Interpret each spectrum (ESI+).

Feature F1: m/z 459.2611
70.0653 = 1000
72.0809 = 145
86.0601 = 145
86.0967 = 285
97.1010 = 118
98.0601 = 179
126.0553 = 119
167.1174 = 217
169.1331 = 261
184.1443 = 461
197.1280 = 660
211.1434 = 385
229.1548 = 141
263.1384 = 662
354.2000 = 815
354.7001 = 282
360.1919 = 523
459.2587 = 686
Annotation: C24H35N4O5+; most likely C24H34N4O5 as [M+H]+. No structure assigned. Estimated probability 0.80. It comes off at 191 s.
Candidates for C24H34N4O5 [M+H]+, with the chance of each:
  CC(C)C(N)C(=O)N1CCCC1C(=O)N1CCCC1C(=O)NC(Cc1ccccc1)C(=O)O (in silico) 0.20
  not listed 0.80

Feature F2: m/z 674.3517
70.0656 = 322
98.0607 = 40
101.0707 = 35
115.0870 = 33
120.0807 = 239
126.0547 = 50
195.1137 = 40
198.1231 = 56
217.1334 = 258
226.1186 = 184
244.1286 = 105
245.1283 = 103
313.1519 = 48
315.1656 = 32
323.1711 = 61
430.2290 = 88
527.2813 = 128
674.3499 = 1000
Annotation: Likely CC(C)C(NC(=O)C(CO)NC(=O)C(CCC(N)=O)NC(=O)C1CCCN1C(=O)C1CCCN1C(=O)C(N)Cc1ccccc1)C(=O)O or a close isomer (C32H47N7O9, [M+H]+). Class: Polypeptides. Estimated probability 0.76. It comes off at 192 s.
Candidates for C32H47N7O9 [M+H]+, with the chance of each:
  CC(C)C(NC(=O)C(CO)NC(=O)C(CCC(N)=O)NC(=O)C1CCCN1C(=O)C1CCCN1C(=O)C(N)Cc1ccccc1)C(=O)O 0.76
  not listed 0.24

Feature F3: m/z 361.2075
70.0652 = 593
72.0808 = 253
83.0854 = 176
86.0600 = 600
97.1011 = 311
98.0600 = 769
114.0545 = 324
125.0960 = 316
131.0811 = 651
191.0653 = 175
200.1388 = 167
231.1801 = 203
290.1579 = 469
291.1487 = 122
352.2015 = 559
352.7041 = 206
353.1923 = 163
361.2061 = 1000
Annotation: Best ion formula, uncertain: C15H29N4O6+. The call may need more than this one scan. Estimated probability 0.56. It comes off at 193 s.

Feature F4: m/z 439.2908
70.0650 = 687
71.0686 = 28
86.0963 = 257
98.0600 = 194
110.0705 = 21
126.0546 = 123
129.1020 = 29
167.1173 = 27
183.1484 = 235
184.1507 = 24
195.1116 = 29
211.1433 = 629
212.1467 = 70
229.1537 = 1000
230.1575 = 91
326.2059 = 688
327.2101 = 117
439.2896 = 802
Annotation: Main product ions: 211.1433 C11H19N2O2+, 70.0650 C4H8N+. C22H39N4O5+; most likely C22H38N4O5 as [M+H]+. No structure assigned. Class: Polypeptides. Estimated probability 0.99. It comes off at 193 s.
Candidates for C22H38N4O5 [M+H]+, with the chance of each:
  CC(C)CC(N)C(=O)N1CCCC1C(=O)N1CCCC1C(=O)NC(CC(C)C)C(=O)O 0.04
  CCC(C)C(NC(=O)C1CCCN1C(=O)C1CCCN1C(=O)C(N)CC(C)C)C(=O)O (in silico) 0.04
  CCC(C)C(N)C(=O)N1CCCC1C(=O)N1CCCC1C(=O)NC(C(=O)O)C(C)CC (in silico) 0.03
  CCC(C)C(N)C(=O)N1CCCC1C(=O)N1CCCC1C(=O)NC(CC(C)C)C(=O)O (in silico) 0.03
  not listed 0.86

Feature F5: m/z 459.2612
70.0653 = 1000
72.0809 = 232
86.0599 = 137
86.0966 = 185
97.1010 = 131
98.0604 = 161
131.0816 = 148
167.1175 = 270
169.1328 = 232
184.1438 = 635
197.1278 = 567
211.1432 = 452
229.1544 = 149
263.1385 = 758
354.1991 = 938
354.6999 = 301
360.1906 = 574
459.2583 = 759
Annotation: Assigned ions: 263.1385 C14H19N2O3+, 70.0653 C4H8N+. C24H35N4O5+; most likely C24H34N4O5 as [M+H]+. No structure assigned. Estimated probability 0.80. It comes off at 193 s.
Candidates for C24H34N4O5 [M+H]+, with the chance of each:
  CC(C)C(N)C(=O)N1CCCC1C(=O)N1CCCC1C(=O)NC(Cc1ccccc1)C(=O)O (in silico) 0.20
  not listed 0.80

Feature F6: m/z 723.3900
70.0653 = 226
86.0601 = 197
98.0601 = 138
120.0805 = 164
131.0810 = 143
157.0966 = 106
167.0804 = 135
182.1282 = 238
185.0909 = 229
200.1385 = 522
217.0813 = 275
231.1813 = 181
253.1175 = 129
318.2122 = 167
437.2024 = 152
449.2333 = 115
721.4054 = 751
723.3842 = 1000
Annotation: Low-mass fragments fit 131.0810 C5H11N2O2+, 120.0805 C8H10N+, 98.0601 C5H8NO+, 86.0601 C4H8NO+, 70.0653 C4H8N+. Possible markers: 120.0805 (phenylalanine immonium), 70.0653 (proline immonium). No formula scored well. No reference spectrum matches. It comes off at 193 s.

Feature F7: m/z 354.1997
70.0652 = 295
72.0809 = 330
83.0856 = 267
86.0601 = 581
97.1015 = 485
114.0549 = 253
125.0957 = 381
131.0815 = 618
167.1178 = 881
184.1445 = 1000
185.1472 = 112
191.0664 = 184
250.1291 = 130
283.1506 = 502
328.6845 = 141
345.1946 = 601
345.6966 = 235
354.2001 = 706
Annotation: Low-mass fragments fit 167.1178 C9H15N2O+, 131.0815 C5H11N2O2+, 114.0549 C5H8NO2+, 97.1015 C7H13+, 86.0601 C4H8NO+, 83.0856 C6H11+, 72.0809 C4H10N+, 70.0652 C4H8N+. Possible markers: 70.0652 (proline immonium). No formula scored well. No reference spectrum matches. It comes off at 194 s.

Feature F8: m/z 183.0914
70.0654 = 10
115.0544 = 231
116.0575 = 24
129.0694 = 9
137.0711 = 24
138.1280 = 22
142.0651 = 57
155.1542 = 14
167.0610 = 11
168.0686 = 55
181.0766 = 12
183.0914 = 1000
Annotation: Fragments: 167.0610 C11H7N2+, 142.0651 C10H8N+, 129.0694 C10H9+, 115.0544 C9H7+. Likely Harman, Cc1nccc2c1[nH]c1ccccc12 (C12H10N2, [M+H]+). Class: Harmala alkaloids. Estimated probability 0.85. It comes off at 194 s.
Candidates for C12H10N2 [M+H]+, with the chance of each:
  Harman, Cc1nccc2c1[nH]c1ccccc12 0.85
  not listed 0.15

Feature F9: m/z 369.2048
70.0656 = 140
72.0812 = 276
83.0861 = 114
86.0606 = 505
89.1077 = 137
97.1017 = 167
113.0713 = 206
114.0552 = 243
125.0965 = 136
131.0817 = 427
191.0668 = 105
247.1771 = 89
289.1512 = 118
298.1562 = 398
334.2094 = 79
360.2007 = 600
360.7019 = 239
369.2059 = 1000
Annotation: Low-mass fragments fit 131.0817 C5H11N2O2+, 114.0552 C5H8NO2+, 113.0713 C5H9N2O+, 97.1017 C7H13+, 89.1077 C4H13N2+, 86.0606 C4H8NO+, 72.0812 C4H10N+, 70.0656 C4H8N+. Possible markers: 70.0656 (proline immonium). No formula scored well. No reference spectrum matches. It comes off at 195 s.

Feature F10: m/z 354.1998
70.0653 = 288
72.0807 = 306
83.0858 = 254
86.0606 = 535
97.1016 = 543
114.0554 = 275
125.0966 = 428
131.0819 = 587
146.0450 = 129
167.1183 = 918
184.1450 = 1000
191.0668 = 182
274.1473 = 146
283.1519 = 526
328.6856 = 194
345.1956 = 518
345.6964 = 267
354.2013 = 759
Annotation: Low-mass fragments fit 167.1183 C9H15N2O+, 131.0819 C5H11N2O2+, 125.0966 C8H13O+, 114.0554 C5H8NO2+, 97.1016 C7H13+, 86.0606 C4H8NO+, 72.0807 C4H10N+, 70.0653 C4H8N+. Possible markers: 70.0653 (proline immonium). No formula scored well. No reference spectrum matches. It comes off at 196 s.

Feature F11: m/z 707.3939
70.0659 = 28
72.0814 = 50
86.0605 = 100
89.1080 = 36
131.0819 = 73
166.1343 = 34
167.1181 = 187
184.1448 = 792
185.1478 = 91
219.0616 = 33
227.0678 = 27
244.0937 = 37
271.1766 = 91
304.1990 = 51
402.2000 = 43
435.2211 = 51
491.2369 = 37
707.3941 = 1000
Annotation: Low-mass fragments fit 167.1181 C9H15N2O+, 131.0819 C5H11N2O2+, 86.0605 C4H8NO+, 72.0814 C4H10N+. No formula scored well. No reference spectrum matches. It comes off at 196 s.

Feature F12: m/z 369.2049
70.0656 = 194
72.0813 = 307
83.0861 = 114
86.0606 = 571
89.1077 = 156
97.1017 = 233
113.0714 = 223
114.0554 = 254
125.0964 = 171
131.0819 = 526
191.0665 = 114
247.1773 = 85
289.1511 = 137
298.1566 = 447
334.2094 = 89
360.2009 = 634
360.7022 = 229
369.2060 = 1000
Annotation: Low-mass fragments fit 131.0819 C5H11N2O2+, 125.0964 C8H13O+, 114.0554 C5H8NO2+, 113.0714 C5H9N2O+, 97.1017 C7H13+, 86.0606 C4H8NO+, 72.0813 C4H10N+, 70.0656 C4H8N+. Possible markers: 70.0656 (proline immonium). No formula scored well. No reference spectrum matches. It comes off at 197 s.

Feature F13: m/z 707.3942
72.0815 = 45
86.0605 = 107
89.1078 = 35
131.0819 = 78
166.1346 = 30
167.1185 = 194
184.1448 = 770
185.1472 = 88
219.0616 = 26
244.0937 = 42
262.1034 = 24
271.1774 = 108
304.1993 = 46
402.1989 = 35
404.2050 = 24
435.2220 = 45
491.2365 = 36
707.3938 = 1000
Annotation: Low-mass fragments fit 167.1185 C9H15N2O+, 131.0819 C5H11N2O2+, 86.0605 C4H8NO+. No formula scored well. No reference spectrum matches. It comes off at 197 s.

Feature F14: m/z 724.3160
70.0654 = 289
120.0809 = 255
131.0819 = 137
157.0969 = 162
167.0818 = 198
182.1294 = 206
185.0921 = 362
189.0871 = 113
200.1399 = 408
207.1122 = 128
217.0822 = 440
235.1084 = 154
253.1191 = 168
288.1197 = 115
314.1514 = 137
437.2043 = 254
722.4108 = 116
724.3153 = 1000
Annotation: Assigned ions: 217.0822 C8H13N2O5+, 200.1399 C9H18N3O2+, 185.0921 C8H13N2O3+, 70.0654 C4H8N+. C31H46N7O13+; most likely C31H45N7O13 as [M+H]+. No structure assigned. Estimated probability 0.71. It comes off at 197 s.
Candidates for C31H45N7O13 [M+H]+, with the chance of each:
  CC(NC(=O)C(CCC(=O)O)NC(=O)C(N)CO)C(=O)N1CCCC1C(=O)NC(CO)C(=O)NC(Cc1ccccc1)C(=O)NC(CO)C(=O)O (in silico) 0.10
  not listed 0.90

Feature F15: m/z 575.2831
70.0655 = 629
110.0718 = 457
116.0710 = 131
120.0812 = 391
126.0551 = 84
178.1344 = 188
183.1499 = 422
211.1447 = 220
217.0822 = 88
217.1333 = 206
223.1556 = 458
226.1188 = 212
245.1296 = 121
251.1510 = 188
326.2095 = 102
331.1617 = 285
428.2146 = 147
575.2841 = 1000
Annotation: Likely NC(=O)CCC(NC(=O)C1CCCN1C(=O)C1CCCN1C(=O)C(N)Cc1ccccc1)C(=O)NC(CO)C(=O)O or a close isomer (C27H38N6O8, [M+H]+). Class: Polypeptides. Estimated probability 0.75. It comes off at 198 s.
Candidates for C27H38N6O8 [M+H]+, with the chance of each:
  NC(=O)CCC(NC(=O)C1CCCN1C(=O)C1CCCN1C(=O)C(N)Cc1ccccc1)C(=O)NC(CO)C(=O)O 0.75
  not listed 0.25

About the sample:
Species: Burkholderia
Acquired on: impact
Medium: LB
Extract: solid-phase extraction
Time: 48 h
Study: Burkholderia trimethoprim LB
